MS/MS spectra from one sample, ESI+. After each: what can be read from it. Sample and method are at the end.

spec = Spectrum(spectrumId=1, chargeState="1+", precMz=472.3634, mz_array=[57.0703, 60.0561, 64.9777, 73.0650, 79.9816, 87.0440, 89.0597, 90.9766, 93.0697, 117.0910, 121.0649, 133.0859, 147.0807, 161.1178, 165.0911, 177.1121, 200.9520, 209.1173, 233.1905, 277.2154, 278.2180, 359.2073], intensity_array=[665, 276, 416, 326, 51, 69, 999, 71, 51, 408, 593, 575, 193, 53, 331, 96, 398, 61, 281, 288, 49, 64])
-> Tentatively CCOCCOCCOCCOCCOCCOc1ccc(C(C)(C)CC(C)(C)C)cc1 or a related isomer (C26H46O6, [M+NH4]+). (p = 0.52). tR 7.3 min.
Chance of each structure for C26H46O6 [M+NH4]+: CCOCCOCCOCCOCCOCCOc1ccc(C(C)(C)CC(C)(C)C)cc1, p=0.40; CCCCCCCCc1ccc(OCCOCCOCCOCCOCCOCC)cc1, p=0.11; not listed, p=0.49
Peak assignments: 57.0703: C4H9+; 73.0650: C4H9O+; 87.0440: C4H7O2+; 93.0697: C7H9+; 117.0910: C6H13O2+; 121.0649: C8H9O+; 147.0807: C10H11O+; 161.1178: C8H17O3+; 165.0911: C10H13O2+; 209.1173: C12H17O3+; 233.1905: C16H25O+

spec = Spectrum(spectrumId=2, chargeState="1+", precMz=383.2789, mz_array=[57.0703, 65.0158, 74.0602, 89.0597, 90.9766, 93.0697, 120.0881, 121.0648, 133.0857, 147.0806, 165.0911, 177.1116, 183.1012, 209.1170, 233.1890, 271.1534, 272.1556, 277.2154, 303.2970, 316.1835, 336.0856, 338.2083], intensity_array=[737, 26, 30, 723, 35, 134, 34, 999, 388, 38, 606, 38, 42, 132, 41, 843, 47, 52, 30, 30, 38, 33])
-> [M+H]+ of C22H38O5, probably Triton X-45(n=4), CC(C)(C)CC(C)(C)c1ccc(OCCOCCOCCOCCO)cc1. Class: Benzene and substituted derivatives. (p = 0.77). tR 7.3 min.
Chance of each structure for C22H38O5 [M+H]+: Triton X-45(n=4), CC(C)(C)CC(C)(C)c1ccc(OCCOCCOCCOCCO)cc1, p=0.77; not listed, p=0.23
Peak assignments: 57.0703: C4H9+ from *C(C)(C)C; 93.0697: C7H9+; 121.0648: C8H9O+; 165.0911: C10H13O2+; 183.1012: C10H15O3+; 209.1170: C12H17O3+ (C10H22O2 lost); 233.1890: C16H25O+ from *CCOc1ccc(C(C)(C)CC(C)(C)C)cc1; 271.1534: C14H23O5+ from *c1ccc(OCCOCCOCCOCCO)cc1; 277.2154: C18H29O2+ from *CCOCCOc1ccc(C(C)(C)CC(C)(C)C)cc1

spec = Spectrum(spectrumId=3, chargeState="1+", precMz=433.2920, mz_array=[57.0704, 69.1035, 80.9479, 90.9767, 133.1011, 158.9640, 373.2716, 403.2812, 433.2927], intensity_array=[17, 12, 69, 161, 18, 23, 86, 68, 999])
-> Ion formula C24H42NaO5+; adduct and structure open. This ion alone may not settle the call. tR 7.3 min.

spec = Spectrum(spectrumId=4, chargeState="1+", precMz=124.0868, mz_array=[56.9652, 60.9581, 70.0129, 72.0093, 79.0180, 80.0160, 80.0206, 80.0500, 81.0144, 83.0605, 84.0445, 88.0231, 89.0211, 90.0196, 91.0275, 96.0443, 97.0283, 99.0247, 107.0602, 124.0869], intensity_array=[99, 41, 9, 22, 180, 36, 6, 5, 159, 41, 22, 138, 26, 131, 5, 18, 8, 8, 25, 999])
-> Best ion formula, uncertain: C6H10N3+. tR 7.3 min.

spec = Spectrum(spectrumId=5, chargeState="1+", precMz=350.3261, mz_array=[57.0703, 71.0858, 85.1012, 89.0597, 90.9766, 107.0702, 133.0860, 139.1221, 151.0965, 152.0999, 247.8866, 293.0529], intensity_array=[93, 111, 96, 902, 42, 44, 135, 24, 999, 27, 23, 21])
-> Tentatively 2-[2-(2-tridecoxyethoxy)ethoxy]ethanol, CCCCCCCCCCCCCOCCOCCOCCO or a related isomer (C19H40O4, [M+NH4]+). Class: Organooxygen compounds. (p = 0.57). tR 7.3 min.
Chance of each structure for C19H40O4 [M+NH4]+: 2-[2-(2-tridecoxyethoxy)ethoxy]ethanol, CCCCCCCCCCCCCOCCOCCOCCO, p=0.57; 2-[2-[2-(11-methyldodecoxy)ethoxy]ethoxy]ethanol, CC(C)CCCCCCCCCCOCCOCCOCCO, p=0.07; not listed, p=0.36
Peak assignments: 57.0703: C4H9+; 71.0858: C5H11+; 85.1012: C6H13+; 107.0702: C4H11O3+; 151.0965: C6H15O4+ (C13H29N lost)

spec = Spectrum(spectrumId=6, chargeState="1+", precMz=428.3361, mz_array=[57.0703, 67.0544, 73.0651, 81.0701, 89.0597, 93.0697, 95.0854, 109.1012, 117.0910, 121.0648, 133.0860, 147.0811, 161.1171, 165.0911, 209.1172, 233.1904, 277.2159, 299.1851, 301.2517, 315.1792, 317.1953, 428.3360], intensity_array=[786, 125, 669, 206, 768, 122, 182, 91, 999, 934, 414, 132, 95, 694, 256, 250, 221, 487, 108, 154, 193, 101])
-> [M+NH4]+ of C24H42O5, probably CCOCCOCCOCCOCCOc1ccc(C(C)(C)CC(C)(C)C)cc1. Class: Benzene and substituted derivatives. (p = 0.74). tR 7.3 min.
Chance of each structure for C24H42O5 [M+NH4]+: CCOCCOCCOCCOCCOc1ccc(C(C)(C)CC(C)(C)C)cc1, p=0.74; not listed, p=0.26
Peak assignments: 57.0703: C4H9+ from *C(C)(C)C; 67.0544: C5H7+; 73.0651: C4H9O+ from *CCOCC; 81.0701: C6H9+; 93.0697: C7H9+; 95.0854: C7H11+; 109.1012: C8H13+; 117.0910: C6H13O2+ from *CCOCCOCC; 121.0648: C8H9O+; 147.0811: C10H11O+; 161.1171: C8H17O3+ from *CCOCCOCCOCC; 165.0911: C10H13O2+; 209.1172: C12H17O3+; 233.1904: C16H25O+ from *CCOc1ccc(C(C)(C)CC(C)(C)C)cc1; 299.1851: C16H27O5+ from *c1ccc(OCCOCCOCCOCCOCC)cc1; 301.2517: C21H33O+ (C3H13NO4 lost); 428.3360: C24H46NO5+ (precursor)

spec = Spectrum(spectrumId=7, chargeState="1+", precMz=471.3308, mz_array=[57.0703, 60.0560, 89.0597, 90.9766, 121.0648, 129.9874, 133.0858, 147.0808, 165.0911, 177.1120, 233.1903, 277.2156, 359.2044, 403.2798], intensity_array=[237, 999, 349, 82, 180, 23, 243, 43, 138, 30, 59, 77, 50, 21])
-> Best ion formula, uncertain: C26H47O7+. This ion alone may not settle the call. (p = 0.77). tR 7.3 min.
Peak assignments: 57.0703: C4H9+; 121.0648: C8H9O+; 147.0808: C10H11O+; 165.0911: C10H13O2+; 233.1903: C16H25O+; 277.2156: C18H29O2+ (C8H18O5 lost)

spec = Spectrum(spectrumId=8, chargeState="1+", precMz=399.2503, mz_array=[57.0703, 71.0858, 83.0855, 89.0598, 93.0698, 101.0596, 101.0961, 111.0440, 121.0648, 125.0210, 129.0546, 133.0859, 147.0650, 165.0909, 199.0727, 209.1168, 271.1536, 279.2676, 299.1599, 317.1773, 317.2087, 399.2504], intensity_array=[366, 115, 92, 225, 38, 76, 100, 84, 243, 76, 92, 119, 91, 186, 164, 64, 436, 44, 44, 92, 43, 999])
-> Best ion formula, uncertain: C18H40O7P+. (p = 0.88). tR 7.4 min.
Peak assignments: 57.0703: C4H9+; 71.0858: C5H11+; 83.0855: C6H11+; 89.0598: C4H9O2+; 93.0698: C7H9+; 101.0596: C5H9O2+; 101.0961: C6H13O+; 111.0440: C6H7O2+; 121.0648: C8H9O+; 129.0546: C6H9O3+; 133.0859: C6H13O3+; 147.0650: C6H11O4+; 165.0909: C10H13O2+; 199.0727: C6H16O5P+; 209.1168: C12H17O3+ (C6H23O4P lost); 399.2504: C18H40O7P+ (precursor)

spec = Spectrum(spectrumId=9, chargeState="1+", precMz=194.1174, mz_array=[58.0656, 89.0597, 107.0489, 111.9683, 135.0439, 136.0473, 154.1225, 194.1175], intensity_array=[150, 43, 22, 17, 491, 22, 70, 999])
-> [M]+ of C11H16NO2; best candidate, uncertain: (4-carboxyphenyl)methyl-trimethylazanium, C[N+](C)(C)Cc1ccc(C(=O)O)cc1. (p = 0.57). tR 7.4 min.
Chance of each structure for C11H16NO2 [M]+: (4-carboxyphenyl)methyl-trimethylazanium, C[N+](C)(C)Cc1ccc(C(=O)O)cc1, p=0.57; (3-carboxyphenyl)methyl-trimethylazanium, C[N+](C)(C)Cc1cccc(C(=O)O)c1, p=0.06; not listed, p=0.37
Peak assignments: 58.0656: C3H8N+ (C8H8O2 lost); 107.0489: C7H7O+ (C4H9NO lost); 135.0439: C8H7O2+ (C3H9N lost); 194.1175: C11H16NO2+ (precursor)

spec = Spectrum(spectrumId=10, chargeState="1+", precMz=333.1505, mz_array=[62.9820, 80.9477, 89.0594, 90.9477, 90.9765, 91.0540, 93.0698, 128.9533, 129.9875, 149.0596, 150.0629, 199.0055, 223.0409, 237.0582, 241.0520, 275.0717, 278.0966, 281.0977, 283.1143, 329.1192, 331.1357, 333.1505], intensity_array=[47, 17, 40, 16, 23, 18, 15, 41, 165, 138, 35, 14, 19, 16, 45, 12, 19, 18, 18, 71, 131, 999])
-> Small ions: 93.0698 C7H9+, 91.0540 C7H7+, 89.0594 C4H9O2+. Commonly read as 89.0594 (polyethylene glycol unit), though other structures fit. tR 7.4 min.

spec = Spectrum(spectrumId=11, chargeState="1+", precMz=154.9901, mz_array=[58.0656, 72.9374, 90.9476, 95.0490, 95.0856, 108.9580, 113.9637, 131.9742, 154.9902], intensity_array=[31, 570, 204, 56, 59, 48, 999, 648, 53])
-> Likely inorganic or metal-containing ion. (p = 0.80). tR 7.4 min.

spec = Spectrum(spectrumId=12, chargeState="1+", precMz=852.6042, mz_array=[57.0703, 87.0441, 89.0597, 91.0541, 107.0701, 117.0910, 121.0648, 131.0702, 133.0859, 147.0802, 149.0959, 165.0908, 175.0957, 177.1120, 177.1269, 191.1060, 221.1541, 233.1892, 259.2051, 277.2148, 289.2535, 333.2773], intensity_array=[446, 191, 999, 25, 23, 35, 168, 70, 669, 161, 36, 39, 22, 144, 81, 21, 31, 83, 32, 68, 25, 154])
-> Small ions: 89.0597 C4H9O2+, 87.0441 C4H7O2+, 57.0703 C4H9+. Commonly read as 89.0597 (polyethylene glycol unit), though other structures fit. tR 7.4 min.

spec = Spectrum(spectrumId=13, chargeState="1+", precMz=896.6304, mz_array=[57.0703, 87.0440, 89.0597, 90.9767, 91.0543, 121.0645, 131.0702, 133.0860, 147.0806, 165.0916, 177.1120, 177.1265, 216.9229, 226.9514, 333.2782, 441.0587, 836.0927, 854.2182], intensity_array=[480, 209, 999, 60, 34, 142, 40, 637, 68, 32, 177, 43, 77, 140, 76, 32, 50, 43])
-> Small ions: 133.0860 C6H13O3+, 89.0597 C4H9O2+, 87.0440 C4H7O2+, 57.0703 C4H9+. Commonly read as 133.0860 (polyethylene glycol unit), 89.0597 (polyethylene glycol unit), though other structures fit. tR 7.4 min.

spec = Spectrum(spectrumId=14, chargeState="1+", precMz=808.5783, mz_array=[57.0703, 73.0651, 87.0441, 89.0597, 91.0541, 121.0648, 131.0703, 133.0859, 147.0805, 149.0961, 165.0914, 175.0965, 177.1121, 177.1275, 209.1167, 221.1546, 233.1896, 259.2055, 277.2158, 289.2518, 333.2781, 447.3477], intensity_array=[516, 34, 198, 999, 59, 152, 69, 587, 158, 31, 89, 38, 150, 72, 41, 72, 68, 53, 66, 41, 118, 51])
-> Likely formula C42H78O13 ([M+NH4]+, ion C42H82NO13+). (p = 0.76). tR 7.4 min.
Peak assignments: 57.0703: C4H9+; 87.0441: C4H7O2+; 89.0597: C4H9O2+; 91.0541: C7H7+; 121.0648: C8H9O+; 131.0703: C6H11O3+; 133.0859: C6H13O3+; 147.0805: C10H11O+; 165.0914: C10H13O2+; 177.1121: C8H17O4+; 177.1275: C12H17O+; 209.1167: C12H17O3+; 221.1546: C14H21O2+; 233.1896: C16H25O+; 259.2055: C18H27O+; 277.2158: C18H29O2+; 289.2518: C20H33O+; 333.2781: C22H37O2+

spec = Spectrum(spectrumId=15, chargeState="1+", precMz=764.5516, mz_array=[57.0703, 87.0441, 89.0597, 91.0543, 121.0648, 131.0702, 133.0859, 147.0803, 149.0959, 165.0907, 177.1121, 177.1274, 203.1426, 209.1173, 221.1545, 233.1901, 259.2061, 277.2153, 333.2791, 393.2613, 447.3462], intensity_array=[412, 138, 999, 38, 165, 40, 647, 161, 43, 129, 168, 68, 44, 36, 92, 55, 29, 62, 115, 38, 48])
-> Likely formula C40H74O12 ([M+NH4]+, ion C40H78NO12+). Class: Benzene and substituted derivatives. (p = 0.81). tR 7.5 min.
Peak assignments: 57.0703: C4H9+; 87.0441: C4H7O2+; 89.0597: C4H9O2+; 121.0648: C8H9O+; 131.0702: C6H11O3+; 133.0859: C6H13O3+; 147.0803: C10H11O+; 149.0959: C10H13O+; 165.0907: C10H13O2+; 177.1121: C8H17O4+; 177.1274: C12H17O+; 203.1426: C14H19O+; 221.1545: C14H21O2+; 233.1901: C16H25O+; 277.2153: C18H29O2+; 333.2791: C22H37O2+

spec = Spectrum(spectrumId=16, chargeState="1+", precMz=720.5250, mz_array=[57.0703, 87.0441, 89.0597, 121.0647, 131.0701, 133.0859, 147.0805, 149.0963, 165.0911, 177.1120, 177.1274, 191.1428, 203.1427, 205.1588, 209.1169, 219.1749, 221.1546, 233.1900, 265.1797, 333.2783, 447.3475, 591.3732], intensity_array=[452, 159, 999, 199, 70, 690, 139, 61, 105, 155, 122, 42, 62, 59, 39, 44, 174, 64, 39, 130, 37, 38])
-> Best ion formula, uncertain: C38H74NO11+. (p = 0.55). tR 7.5 min.
Chance of each structure for C38H70O11 [M+NH4]+: CCCCCCCCCCCCc1ccc(OCCOCCOCCOCCOCCOCCOCCOCCOCCOCCO)cc1 (in silico), p=0.22; not listed, p=0.78
Peak assignments: 57.0703: C4H9+; 87.0441: C4H7O2+; 121.0647: C8H9O+; 131.0701: C6H11O3+; 147.0805: C10H11O+; 149.0963: C10H13O+; 165.0911: C10H13O2+; 177.1274: C12H17O+; 191.1428: C13H19O+; 203.1427: C14H19O+; 205.1588: C14H21O+; 219.1749: C15H23O+; 221.1546: C14H21O2+; 233.1900: C16H25O+; 333.2783: C22H37O2+

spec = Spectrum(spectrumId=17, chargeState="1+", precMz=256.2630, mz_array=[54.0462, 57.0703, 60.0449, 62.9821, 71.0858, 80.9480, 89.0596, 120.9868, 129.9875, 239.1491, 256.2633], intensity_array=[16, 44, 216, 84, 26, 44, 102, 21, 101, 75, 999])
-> Ion formula C16H34NO+; adduct and structure open. A better scan would help confirm this. tR 7.5 min.

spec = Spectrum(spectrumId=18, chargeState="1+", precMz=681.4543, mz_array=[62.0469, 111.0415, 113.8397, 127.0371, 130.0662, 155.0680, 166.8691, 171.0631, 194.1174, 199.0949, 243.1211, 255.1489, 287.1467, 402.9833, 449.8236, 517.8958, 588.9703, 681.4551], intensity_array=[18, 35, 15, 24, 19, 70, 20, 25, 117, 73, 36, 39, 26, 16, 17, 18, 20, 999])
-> Ion formula C36H66NaO10+; adduct and structure open. This ion alone may not settle the call. tR 7.5 min.

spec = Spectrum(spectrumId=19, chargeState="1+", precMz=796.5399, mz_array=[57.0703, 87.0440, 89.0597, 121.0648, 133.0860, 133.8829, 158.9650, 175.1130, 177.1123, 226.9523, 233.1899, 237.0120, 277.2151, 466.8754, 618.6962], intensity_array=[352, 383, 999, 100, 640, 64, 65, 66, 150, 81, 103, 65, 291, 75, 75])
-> Likely formula C40H74O14 ([M+NH4]+, ion C40H78NO14+). (p = 0.87). tR 7.5 min.
Chance of each structure for C40H74O14 [M+NH4]+: Triton X-100.13, CC(C)(C)CC(C)(C)c1ccc(OCCOCCOCCOCCOCCOCCOCCOCCOCCOCCOCCOCCOCCO)cc1, p=0.49; CCCCCCCCc1ccc(OCCOCCOCCOCCOCCOCCOCCOCCOCCOCCOCCOCCOCCO)cc1, p=0.20; not listed, p=0.31
Peak assignments: 57.0703: C4H9+; 87.0440: C4H7O2+; 89.0597: C4H9O2+; 121.0648: C8H9O+; 133.0860: C6H13O3+; 177.1123: C8H17O4+; 233.1899: C16H25O+; 277.2151: C18H29O2+

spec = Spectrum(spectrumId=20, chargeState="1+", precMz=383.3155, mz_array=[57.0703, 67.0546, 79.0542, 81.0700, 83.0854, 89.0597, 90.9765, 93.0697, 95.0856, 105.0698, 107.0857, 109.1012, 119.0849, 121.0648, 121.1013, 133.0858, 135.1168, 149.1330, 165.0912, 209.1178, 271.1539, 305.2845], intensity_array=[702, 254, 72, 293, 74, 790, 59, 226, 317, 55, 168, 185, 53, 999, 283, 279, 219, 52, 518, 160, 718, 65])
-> Ion formula C23H43O4+; adduct and structure open. A better scan would help confirm this. (p = 0.95). tR 7.5 min.
Chance of each structure for C23H42O4 [M+H]+: [(E,2S)-2-hydroxy-4-oxohenicos-12-enyl] acetate, CCCCCCCCC=CCCCCCCCC(=O)CC(O)COC(C)=O, p=0.09; not listed, p=0.91
Peak assignments: 57.0703: C4H9+; 67.0546: C5H7+; 79.0542: C6H7+; 81.0700: C6H9+; 83.0854: C6H11+; 93.0697: C7H9+; 95.0856: C7H11+; 105.0698: C8H9+; 107.0857: C8H11+; 109.1012: C8H13+; 119.0849: C9H11+; 121.0648: C8H9O+; 121.1013: C9H13+; 135.1168: C10H15+; 149.1330: C11H17+; 165.0912: C10H13O2+; 209.1178: C12H17O3+ (C11H26O lost); 305.2845: C21H37O+ (C2H6O3 lost)

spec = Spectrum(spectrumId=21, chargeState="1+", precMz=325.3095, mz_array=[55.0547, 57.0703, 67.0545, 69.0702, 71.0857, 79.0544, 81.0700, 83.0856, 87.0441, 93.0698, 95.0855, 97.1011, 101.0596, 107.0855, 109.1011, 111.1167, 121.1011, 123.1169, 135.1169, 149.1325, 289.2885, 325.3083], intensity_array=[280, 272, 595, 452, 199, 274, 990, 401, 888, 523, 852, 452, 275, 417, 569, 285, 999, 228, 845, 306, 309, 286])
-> A weak lead: FA 21:1, C21H40O2, [M+H]+. (p = 0.68). tR 7.5 min.
Peak assignments: 55.0547: C4H7+; 57.0703: C4H9+; 67.0545: C5H7+; 69.0702: C5H9+; 71.0857: C5H11+; 79.0544: C6H7+; 81.0700: C6H9+; 83.0856: C6H11+; 87.0441: C4H7O2+; 93.0698: C7H9+; 95.0855: C7H11+; 97.1011: C7H13+; 101.0596: C5H9O2+; 107.0855: C8H11+; 109.1011: C8H13+; 111.1167: C8H15+; 121.1011: C9H13+; 123.1169: C9H15+; 135.1169: C10H15+ (C11H26O2 lost); 149.1325: C11H17+ (C10H24O2 lost); 289.2885: C21H37+ (2 H2O lost); 325.3083: C21H41O2+ (precursor)

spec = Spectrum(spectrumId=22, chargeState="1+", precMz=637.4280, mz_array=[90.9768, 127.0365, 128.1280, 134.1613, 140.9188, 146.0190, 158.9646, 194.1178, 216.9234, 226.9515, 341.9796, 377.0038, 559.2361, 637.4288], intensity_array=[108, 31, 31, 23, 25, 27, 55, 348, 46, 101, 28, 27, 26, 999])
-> Ion formula C34H62NaO9+; adduct and structure open. This ion alone may not settle the call. tR 7.6 min.

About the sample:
Sample origin: Homo sapiens
Mass spectrometer: Q Exactive
Study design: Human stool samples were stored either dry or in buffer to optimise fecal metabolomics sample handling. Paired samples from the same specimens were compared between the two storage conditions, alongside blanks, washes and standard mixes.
Sample metadata: material: stool; method: C18 RP UHPLC positive, Q Exactive; treatment: stored in buffer
Project: Neurogerm Core buffer-stored samples.
Accession: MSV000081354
